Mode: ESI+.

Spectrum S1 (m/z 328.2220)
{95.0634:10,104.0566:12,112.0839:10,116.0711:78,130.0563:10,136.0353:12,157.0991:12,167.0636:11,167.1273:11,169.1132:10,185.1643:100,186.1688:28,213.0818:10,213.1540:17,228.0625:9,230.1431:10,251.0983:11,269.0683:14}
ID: Likely formula C16H29N3O4 ([M+H]+, ion C16H30N3O4+). Likely class: Carboxylic acids and derivatives. (p = 0.82). Observed at 2.1 min.
Ranked candidates for C16H29N3O4 [M+H]+: 20% Ile-Val-Pro, CCC(C)C(N)C(=O)NC(C(=O)N1CCCC1C(=O)O)C(C)C; 12% Val-Ile-Pro, CCC(C)C(NC(=O)C(N)C(C)C)C(=O)N1CCCC1C(=O)O; 10% Leu-Val-Pro, CC(C)CC(N)C(=O)NC(C(=O)N1CCCC1C(=O)O)C(C)C; 5% Val-Leu-Pro, CC(C)CC(NC(=O)C(N)C(C)C)C(=O)N1CCCC1C(=O)O; 53% something else
Annotated peaks: m/z 116.0711 C5H10NO2+; m/z 185.1643 C10H21N2O+ (loss of C6H9NO3)

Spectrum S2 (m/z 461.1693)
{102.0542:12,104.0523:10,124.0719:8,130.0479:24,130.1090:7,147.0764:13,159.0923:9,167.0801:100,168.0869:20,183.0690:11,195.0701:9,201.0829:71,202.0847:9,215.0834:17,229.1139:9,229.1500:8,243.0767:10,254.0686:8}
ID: Ion formula probably C18H29N4O8S+. This scan alone may not settle the call. (p = 0.81). Observed at 2.0 min.
Annotated peaks: m/z 102.0542 C4H8NO2+; m/z 104.0523 C4H10NS+; m/z 147.0764 C5H11N2O3+; m/z 159.0923 C10H11N2+; m/z 168.0869 C5H14NO5+; m/z 254.0686 C8H16NO6S+

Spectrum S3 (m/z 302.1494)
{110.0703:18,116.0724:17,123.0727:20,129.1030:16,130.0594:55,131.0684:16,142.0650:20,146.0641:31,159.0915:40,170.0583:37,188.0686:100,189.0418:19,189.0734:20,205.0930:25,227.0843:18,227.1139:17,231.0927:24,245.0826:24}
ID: Ion formula probably C16H20N3O3+. This scan alone may not settle the call. Some main peaks are unassigned, so the spectrum may be mixed. Observed at 2.0 min.

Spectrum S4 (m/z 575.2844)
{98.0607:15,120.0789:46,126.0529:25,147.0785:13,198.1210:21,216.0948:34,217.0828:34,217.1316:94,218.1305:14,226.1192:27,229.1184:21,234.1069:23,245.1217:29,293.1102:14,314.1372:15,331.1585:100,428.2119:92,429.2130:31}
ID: Tentatively NC(=O)CCC(NC(=O)C1CCCN1C(=O)C1CCCN1C(=O)C(N)Cc1ccccc1)C(=O)NC(CO)C(=O)O or a related isomer (C27H38N6O8, [M+H]+). (p = 0.67). Observed at 2.1 min.
Ranked candidates for C27H38N6O8 [M+H]+: 67% NC(=O)CCC(NC(=O)C1CCCN1C(=O)C1CCCN1C(=O)C(N)Cc1ccccc1)C(=O)NC(CO)C(=O)O; 33% something else
Annotated peaks: m/z 98.0607 C5H8NO+; m/z 226.1192 C10H16N3O3+; m/z 293.1102 C9H17N4O7+; m/z 331.1585 C8H23N6O8+

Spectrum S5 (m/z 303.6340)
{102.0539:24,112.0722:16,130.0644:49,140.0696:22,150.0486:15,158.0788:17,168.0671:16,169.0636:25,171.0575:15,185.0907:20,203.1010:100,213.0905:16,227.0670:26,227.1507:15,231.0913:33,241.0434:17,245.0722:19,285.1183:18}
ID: Small ions: 102.0539 C4H8NO2+. Observed at 2.1 min.

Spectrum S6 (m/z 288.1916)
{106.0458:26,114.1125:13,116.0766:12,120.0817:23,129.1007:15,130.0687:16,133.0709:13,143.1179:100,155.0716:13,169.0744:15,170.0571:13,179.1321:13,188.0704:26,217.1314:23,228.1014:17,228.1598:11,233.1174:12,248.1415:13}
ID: Likely formula C13H25N3O4 ([M+H]+, ion C13H26N3O4+). This scan alone may not settle the call. (p = 0.78). Observed at 2.0 min.
Ranked candidates for C13H25N3O4 [M+H]+: 8% Val-Ala-Val, CC(NC(=O)C(N)C(C)C)C(=O)NC(C(=O)O)C(C)C; 5% Gly-Ile-Val, CCC(C)C(NC(=O)CN)C(=O)NC(C(=O)O)C(C)C; 3% Gly-Leu-Val, CC(C)CC(NC(=O)CN)C(=O)NC(C(=O)O)C(C)C; 84% something else
Annotated peaks: m/z 120.0817 C8H10N+ (loss of C5H16N2O4); m/z 143.1179 C7H15N2O+ (loss of C6H11NO3); m/z 155.0716 C8H11O3+ (loss of C5H15N3O); m/z 228.1598 C12H22NO3+ (loss of CH4N2O)

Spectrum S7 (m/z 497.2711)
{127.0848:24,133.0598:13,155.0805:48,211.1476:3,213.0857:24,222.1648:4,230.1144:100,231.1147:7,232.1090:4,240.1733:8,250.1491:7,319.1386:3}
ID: Tentatively CCC(C)C(NC(=O)C1CCCN1C(=O)CN)C(=O)N1CCCC1C(=O)NC(CC(N)=O)C(=O)O or a related isomer (C22H36N6O7, [M+H]+). (p = 0.52). Observed at 2.2 min.
Ranked candidates for C22H36N6O7 [M+H]+: 30% CCC(C)C(NC(=O)C1CCCN1C(=O)CN)C(=O)N1CCCC1C(=O)NC(CC(N)=O)C(=O)O; 10% CC(C)CC(NC(=O)C1CCCN1C(=O)CN)C(=O)N1CCCC1C(=O)NC(CC(N)=O)C(=O)O (in silico); 60% something else
Annotated peaks: m/z 230.1144 C9H16N3O4+; m/z 231.1147 C13H15N2O2+; m/z 240.1733 C17H22N+; m/z 250.1491 C8H20N5O4+

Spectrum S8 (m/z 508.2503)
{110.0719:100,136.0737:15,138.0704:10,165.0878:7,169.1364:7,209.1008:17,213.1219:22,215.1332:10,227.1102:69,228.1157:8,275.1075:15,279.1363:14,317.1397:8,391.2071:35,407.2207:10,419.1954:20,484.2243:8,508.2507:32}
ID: Likely formula C22H33N7O7 ([M+H]+, ion C22H34N7O7+). This scan alone may not settle the call. (p = 0.89). Observed at 2.1 min.
Ranked candidates for C22H33N7O7 [M+H]+: 17% CCC(C)C(NC(=O)CNC(=O)C1CCC(=O)N1)C(=O)NC(Cc1cnc[nH]1)C(=O)NC(C)C(=O)O (in silico); 83% something else
Annotated peaks: m/z 110.0719 C5H8N3+; m/z 391.2071 C18H27N6O4+ (loss of C4H7NO3); m/z 419.1954 C20H27N4O6+ (loss of C2H7N3O); m/z 508.2507 precursor

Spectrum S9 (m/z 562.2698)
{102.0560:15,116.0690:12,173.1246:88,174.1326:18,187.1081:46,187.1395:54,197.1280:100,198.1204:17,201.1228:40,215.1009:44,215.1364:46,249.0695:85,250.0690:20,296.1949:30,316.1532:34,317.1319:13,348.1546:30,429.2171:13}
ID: Likely formula C23H39N5O11 ([M+H]+, ion C23H40N5O11+). This scan alone may not settle the call. (p = 0.93). Observed at 1.9 min.
Annotated peaks: m/z 102.0560 C4H8NO2+; m/z 187.1081 C8H15N2O3+; m/z 197.1280 C10H17N2O2+; m/z 201.1228 C9H17N2O3+; m/z 316.1532 C13H22N3O6+; m/z 317.1319 C8H21N4O9+; m/z 348.1546 C12H22N5O7+

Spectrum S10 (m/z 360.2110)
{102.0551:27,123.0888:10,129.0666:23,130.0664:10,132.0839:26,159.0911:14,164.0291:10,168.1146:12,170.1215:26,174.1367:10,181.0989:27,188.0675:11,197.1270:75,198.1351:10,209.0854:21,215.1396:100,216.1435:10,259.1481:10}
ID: Ion formula probably C16H30N3O6+. This scan alone may not settle the call. (p = 0.72). Observed at 2.0 min.
Ranked candidates for C16H29N3O6 [M+H]+: 9% Glu-Ile-Val, CCC(C)C(NC(=O)C(N)CCC(=O)O)C(=O)NC(C(=O)O)C(C)C; 3% Leu-Glu-Val, CC(C)CC(N)C(=O)NC(CCC(=O)O)C(=O)NC(C(=O)O)C(C)C; 3% Ile-Glu-Val, CCC(C)C(N)C(=O)NC(CCC(=O)O)C(=O)NC(C(=O)O)C(C)C; 85% something else
Annotated peaks: m/z 102.0551 C4H8NO2+; m/z 129.0666 C5H9N2O2+; m/z 130.0664 C9H8N+; m/z 159.0911 C10H11N2+; m/z 164.0291 C3H6N3O5+ (loss of C13H24O); m/z 181.0989 C9H13N2O2+ (loss of C7H17NO4); m/z 188.0675 C6H10N3O4+ (loss of C10H20O2); m/z 197.1270 C10H17N2O2+ (loss of C6H13NO4); m/z 215.1396 C10H19N2O3+ (loss of C6H11NO3)

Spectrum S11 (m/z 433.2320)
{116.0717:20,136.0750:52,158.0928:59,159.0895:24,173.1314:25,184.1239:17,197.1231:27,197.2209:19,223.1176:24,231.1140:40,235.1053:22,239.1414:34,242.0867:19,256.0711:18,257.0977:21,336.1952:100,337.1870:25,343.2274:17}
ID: Small ions: 116.0717 C5H10NO2+. Observed at 1.9 min.

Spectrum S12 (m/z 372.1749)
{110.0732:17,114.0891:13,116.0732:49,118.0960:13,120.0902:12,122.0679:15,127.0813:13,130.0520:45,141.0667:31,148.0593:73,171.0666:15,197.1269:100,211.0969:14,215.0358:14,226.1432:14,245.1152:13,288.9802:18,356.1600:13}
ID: Ion formula C16H26N3O7+; adduct and structure open. This scan alone may not settle the call. Observed at 2.1 min.

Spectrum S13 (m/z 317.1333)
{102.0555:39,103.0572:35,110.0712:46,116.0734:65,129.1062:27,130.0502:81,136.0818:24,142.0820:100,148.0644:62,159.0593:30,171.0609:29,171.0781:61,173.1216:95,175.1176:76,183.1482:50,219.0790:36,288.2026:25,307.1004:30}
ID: Ion formula probably C13H21N2O7+. This spectrum alone may not be enough to confirm it. Some main peaks are unassigned, so the spectrum may be mixed. Observed at 2.4 min.

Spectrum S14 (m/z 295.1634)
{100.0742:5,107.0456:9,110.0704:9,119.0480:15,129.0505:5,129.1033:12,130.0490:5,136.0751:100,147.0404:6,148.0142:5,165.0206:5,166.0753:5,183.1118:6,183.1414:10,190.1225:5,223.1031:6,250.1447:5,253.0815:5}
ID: Likely formula C15H22N2O4 ([M+H]+, ion C15H23N2O4+). Likely class: Carboxylic acids and derivatives. (p = 0.83). Observed at 2.0 min.
Annotated peaks: m/z 107.0456 C2H7N2O3+ (loss of C13H16O); m/z 119.0480 C8H7O+ (loss of C7H16N2O3); m/z 129.1033 C6H13N2O+ (loss of C9H10O3); m/z 130.0490 C5H8NO3+ (loss of C10H15NO); m/z 136.0751 C8H10NO+ (loss of C7H13NO3); m/z 147.0404 C4H7N2O4+ (loss of C11H16); m/z 183.1118 C9H15N2O2+ (loss of C6H8O2); m/z 190.1225 C12H16NO+ (loss of C3H7NO3); m/z 250.1447 C14H20NO3+ (loss of CH3NO)

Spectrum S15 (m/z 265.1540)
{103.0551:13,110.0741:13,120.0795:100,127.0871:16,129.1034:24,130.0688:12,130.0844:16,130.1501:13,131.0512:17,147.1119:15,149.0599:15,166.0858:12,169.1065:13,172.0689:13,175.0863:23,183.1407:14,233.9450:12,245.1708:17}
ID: Likely formula C14H20N2O3 ([M+H]+, ion C14H21N2O3+). (p = 0.75). Observed at 2.0 min.
Ranked candidates for C14H20N2O3 [M+H]+: 19% 2-(5-aminopentanoylamino)-3-phenylpropanoic acid, NCCCCC(=O)NC(Cc1ccccc1)C(=O)O; 4% Phenamide, CC(C)(N)CC(=O)NC(Cc1ccccc1)C(=O)O; 77% something else
Annotated peaks: m/z 103.0551 C8H7+ (loss of C6H14N2O3); m/z 127.0871 C6H11N2O+ (loss of C8H10O2); m/z 129.1034 C6H13N2O+ (loss of C8H8O2); m/z 147.1119 C6H15N2O2+ (loss of C8H6O); m/z 149.0599 C9H9O2+ (loss of C5H12N2O); m/z 166.0858 C9H12NO2+ (loss of C5H9NO); m/z 175.0863 C10H11N2O+ (loss of C4H10O2)

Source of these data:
Organism: Vibrio mediterranei and Vibrio coralliilyticus
MS platform: maXis
Material: bacterial culture
Setting: 20 °C
Method: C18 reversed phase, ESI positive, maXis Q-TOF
Treatment: coculture
Data set: Metabolomes from O. patagonica - V. mediterranei - V. coralliilyticus co-cultures
Keywords: Coral, vibrio, Coral bleaching
